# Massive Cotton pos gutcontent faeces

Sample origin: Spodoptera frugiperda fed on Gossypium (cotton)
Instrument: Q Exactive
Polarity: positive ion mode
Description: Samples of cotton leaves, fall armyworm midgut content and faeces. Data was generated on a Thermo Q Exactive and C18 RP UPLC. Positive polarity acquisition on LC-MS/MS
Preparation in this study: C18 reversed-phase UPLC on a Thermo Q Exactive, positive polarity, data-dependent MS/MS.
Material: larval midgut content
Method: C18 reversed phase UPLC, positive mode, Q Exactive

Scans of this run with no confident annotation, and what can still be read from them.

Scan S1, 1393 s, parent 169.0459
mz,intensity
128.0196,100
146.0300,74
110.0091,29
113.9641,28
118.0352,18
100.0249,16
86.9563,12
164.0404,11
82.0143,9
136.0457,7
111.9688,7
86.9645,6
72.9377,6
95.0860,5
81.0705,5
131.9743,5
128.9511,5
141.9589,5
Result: Likely magnesium adduct ion: MgC5H9N2O3+. This scan alone may not settle the call.

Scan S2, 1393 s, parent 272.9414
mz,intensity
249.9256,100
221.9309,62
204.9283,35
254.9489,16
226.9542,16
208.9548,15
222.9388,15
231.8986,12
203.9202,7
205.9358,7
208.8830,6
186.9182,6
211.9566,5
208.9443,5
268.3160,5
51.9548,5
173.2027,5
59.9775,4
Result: Reads as inorganic or metal-containing ion.

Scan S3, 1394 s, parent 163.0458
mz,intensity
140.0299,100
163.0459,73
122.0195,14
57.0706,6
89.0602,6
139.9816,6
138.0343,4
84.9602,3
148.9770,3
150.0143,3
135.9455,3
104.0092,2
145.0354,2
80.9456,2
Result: No confident formula. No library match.
